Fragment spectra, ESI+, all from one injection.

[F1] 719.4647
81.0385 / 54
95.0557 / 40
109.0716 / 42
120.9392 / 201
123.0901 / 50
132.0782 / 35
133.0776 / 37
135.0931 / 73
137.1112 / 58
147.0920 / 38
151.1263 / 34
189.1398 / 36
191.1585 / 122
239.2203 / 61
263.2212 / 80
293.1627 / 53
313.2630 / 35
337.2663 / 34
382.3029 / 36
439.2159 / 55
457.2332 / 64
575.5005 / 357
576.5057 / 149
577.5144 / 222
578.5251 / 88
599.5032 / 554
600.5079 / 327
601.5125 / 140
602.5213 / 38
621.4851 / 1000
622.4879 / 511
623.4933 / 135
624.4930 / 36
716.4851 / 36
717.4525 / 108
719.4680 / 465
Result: Ion C39H69NaO8P+, likely [M+Na]+ of C39H69O8P; structure open. A better scan would help confirm this. (p = 0.84). Eluted at 6.5 min.

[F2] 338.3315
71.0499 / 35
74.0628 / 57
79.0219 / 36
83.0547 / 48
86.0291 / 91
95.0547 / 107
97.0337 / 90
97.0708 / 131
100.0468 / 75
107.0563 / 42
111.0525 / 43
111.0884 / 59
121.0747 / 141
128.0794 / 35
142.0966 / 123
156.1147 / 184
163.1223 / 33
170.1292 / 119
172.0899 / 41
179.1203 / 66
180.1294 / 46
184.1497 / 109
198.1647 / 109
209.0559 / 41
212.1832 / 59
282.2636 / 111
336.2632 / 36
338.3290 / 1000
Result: Fragments with one fitting formula: 71.0499 C4H7O+. Eluted at 6.5 min.

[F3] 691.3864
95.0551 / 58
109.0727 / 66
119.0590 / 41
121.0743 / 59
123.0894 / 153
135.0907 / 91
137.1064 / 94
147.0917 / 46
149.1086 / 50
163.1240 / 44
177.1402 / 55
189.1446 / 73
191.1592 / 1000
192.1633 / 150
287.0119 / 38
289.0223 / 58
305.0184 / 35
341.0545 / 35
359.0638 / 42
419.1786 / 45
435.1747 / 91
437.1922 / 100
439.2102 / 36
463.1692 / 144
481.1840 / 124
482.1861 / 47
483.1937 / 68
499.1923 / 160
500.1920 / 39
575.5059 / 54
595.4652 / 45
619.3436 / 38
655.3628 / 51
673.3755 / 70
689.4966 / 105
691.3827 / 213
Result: Unknown. Eluted at 6.6 min.

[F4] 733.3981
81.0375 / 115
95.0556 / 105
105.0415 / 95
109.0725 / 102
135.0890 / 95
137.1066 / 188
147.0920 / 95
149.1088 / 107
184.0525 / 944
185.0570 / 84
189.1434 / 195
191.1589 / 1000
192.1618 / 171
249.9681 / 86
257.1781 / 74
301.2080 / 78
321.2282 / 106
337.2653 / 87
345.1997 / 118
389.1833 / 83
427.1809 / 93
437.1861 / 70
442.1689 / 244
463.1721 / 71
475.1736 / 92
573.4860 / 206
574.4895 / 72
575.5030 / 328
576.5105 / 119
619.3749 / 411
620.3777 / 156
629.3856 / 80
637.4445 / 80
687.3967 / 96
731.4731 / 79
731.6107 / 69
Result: Fragments with one fitting formula: 147.0920 C9H11N2+, 137.1066 C8H13N2+. Eluted at 6.6 min.

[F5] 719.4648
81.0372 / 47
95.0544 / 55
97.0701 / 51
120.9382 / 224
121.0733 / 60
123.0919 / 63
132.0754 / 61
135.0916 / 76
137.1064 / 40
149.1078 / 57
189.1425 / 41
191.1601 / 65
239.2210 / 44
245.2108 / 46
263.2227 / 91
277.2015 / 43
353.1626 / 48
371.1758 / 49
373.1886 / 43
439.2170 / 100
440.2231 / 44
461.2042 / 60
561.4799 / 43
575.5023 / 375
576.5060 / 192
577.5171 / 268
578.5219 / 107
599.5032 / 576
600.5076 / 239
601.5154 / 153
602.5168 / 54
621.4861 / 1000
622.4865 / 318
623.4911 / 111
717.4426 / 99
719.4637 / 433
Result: Ion C39H69NaO8P+, likely [M+Na]+ of C39H69O8P; structure open. A better scan would help confirm this. (p = 0.84). Eluted at 6.6 min.

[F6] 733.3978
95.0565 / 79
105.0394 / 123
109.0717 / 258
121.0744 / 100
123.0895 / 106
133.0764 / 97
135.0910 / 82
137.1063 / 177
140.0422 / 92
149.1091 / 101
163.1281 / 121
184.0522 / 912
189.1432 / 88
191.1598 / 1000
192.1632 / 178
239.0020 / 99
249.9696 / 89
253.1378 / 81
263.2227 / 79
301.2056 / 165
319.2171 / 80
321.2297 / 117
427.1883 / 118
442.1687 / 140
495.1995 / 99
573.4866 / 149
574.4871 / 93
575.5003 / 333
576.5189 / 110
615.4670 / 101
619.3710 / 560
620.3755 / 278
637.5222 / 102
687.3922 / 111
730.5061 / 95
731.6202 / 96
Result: Neutral losses: CH2O2 to 687.3922. Fragments with one fitting formula: 135.0910 C8H11N2+, 133.0764 C8H9N2+. Eluted at 6.6 min.

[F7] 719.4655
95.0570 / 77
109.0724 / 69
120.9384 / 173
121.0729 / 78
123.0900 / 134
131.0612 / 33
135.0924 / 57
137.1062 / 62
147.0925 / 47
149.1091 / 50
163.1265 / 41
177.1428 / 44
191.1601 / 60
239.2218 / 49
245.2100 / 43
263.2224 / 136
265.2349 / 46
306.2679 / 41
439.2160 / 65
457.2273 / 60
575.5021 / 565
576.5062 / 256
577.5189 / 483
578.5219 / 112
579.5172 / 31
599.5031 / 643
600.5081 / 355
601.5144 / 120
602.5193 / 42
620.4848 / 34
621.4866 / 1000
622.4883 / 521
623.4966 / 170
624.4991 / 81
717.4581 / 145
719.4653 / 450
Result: Ion C39H69NaO8P+, likely [M+Na]+ of C39H69O8P; structure open. Likely class: Glycerophospholipids. A better scan would help confirm this. (p = 0.84). Eluted at 6.7 min.

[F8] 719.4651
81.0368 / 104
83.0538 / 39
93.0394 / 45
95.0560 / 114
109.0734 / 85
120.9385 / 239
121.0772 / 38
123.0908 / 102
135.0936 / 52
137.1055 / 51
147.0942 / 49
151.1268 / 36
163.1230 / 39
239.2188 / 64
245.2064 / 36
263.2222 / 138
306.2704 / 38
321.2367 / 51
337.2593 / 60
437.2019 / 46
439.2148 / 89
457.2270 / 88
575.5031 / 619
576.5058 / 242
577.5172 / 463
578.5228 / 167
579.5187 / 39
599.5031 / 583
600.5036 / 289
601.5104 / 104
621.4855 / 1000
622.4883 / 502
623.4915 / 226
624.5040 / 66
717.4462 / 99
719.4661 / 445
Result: Ion C39H69NaO8P+, likely [M+Na]+ of C39H69O8P; structure open. A better scan would help confirm this. (p = 0.84). Eluted at 6.7 min.

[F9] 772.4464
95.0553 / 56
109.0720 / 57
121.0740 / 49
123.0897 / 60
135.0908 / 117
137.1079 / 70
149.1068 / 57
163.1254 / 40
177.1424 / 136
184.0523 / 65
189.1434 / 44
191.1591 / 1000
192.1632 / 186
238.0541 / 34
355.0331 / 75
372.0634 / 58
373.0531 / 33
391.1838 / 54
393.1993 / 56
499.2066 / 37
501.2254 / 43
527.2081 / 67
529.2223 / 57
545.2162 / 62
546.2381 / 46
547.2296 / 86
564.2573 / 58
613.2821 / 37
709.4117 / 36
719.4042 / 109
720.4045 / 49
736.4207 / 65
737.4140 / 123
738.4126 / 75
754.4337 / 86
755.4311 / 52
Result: Fragments with one fitting formula: 149.1068 C9H13N2+, 137.1079 C8H13N2+, 135.0908 C8H11N2+. Eluted at 6.7 min.

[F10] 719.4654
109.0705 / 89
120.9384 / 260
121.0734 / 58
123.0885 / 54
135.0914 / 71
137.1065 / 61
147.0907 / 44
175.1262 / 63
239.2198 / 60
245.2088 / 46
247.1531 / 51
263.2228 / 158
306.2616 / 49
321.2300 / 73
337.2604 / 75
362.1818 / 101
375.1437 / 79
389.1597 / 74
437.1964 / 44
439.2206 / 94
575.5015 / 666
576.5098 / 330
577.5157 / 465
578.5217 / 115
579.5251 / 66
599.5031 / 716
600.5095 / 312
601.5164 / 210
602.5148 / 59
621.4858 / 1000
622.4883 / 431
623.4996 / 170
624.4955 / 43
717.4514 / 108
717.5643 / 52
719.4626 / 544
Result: Ion formula probably C39H69NaO8P+. A better scan would help confirm this. Eluted at 6.8 min.

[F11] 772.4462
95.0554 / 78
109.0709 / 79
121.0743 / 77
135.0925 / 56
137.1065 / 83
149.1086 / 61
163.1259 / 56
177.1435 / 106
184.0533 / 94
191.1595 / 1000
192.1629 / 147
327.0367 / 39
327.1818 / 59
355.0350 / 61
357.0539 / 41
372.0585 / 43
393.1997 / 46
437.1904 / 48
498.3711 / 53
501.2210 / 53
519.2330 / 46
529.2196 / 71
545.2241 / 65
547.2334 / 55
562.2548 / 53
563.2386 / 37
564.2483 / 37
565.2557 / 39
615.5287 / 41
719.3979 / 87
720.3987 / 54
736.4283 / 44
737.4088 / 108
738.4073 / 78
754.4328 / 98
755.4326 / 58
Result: Neutral losses: H2O + NH3 to 737.4088. Fragments with one fitting formula: 137.1065 C8H13N2+. Eluted at 6.8 min.

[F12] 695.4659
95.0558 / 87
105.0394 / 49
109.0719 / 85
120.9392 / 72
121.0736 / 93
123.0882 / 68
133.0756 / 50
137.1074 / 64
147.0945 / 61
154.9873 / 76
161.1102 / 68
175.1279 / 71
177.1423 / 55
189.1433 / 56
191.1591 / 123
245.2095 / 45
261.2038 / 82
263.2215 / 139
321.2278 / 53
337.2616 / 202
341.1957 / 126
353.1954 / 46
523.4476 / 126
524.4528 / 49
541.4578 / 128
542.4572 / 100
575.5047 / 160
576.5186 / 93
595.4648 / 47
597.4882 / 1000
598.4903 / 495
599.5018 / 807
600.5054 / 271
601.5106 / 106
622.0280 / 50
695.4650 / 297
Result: Likely the lipid PA 36:5 (C39H67O8P, [M+H]+). A better scan would help confirm this. (p = 0.70). Eluted at 6.9 min.

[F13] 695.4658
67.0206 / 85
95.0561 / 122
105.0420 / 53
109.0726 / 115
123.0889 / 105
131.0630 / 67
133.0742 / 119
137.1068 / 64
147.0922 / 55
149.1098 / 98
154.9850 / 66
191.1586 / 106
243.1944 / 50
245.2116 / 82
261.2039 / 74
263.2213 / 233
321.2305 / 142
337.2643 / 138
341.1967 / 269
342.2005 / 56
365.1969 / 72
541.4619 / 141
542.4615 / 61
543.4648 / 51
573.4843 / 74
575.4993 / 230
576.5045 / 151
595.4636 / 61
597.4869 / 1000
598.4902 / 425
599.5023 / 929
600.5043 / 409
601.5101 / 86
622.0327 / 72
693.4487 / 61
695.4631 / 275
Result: Likely the lipid PA 34:2 (C37H69O8P, [M+Na]+). A better scan would help confirm this. (p = 0.78). Eluted at 7.0 min.

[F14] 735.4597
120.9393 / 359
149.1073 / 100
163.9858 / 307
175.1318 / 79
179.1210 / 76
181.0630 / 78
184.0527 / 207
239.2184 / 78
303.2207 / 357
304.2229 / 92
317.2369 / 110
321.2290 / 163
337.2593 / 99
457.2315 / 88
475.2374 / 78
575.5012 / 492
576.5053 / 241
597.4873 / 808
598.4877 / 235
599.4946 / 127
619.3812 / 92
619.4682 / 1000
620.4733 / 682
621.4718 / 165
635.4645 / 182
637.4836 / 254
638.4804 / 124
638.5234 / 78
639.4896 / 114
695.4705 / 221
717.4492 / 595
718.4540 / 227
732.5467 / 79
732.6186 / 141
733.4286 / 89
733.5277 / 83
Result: Ion formula probably C39H69NaO9P+. A better scan would help confirm this. Eluted at 7.0 min.

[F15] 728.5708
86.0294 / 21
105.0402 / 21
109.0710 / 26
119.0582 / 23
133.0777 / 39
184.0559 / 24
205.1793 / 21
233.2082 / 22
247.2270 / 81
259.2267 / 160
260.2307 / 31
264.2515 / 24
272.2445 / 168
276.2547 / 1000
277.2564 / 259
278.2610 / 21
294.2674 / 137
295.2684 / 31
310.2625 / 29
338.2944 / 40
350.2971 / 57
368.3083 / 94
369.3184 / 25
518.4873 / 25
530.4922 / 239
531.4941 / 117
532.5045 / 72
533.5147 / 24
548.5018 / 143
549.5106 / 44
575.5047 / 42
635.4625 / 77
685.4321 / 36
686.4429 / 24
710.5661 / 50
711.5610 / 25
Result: A weak lead: HexCer 35:2;O3, C41H77NO9, [M+H]+. A better scan would help confirm this. (p = 0.69). Eluted at 7.1 min.

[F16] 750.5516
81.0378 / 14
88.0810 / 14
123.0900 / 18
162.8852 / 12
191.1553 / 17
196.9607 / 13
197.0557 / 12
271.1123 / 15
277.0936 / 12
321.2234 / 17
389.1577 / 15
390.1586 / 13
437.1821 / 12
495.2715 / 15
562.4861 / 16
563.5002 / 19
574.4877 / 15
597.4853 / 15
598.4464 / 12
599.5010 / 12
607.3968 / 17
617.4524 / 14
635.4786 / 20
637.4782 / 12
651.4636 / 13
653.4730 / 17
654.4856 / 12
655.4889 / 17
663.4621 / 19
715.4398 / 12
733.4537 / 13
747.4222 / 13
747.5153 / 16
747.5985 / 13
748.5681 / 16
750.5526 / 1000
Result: Ion formula C41H77NNaO9+; adduct and structure open. A better scan would help confirm this. Eluted at 7.1 min.

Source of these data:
Organism: Clitocybula atrialba
Instrument: impact HD
Material: mushroom fruiting body tissue
Extract: methanol
Setting: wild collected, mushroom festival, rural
Project: Mount Pisgah Mushrooms 2019 Samples
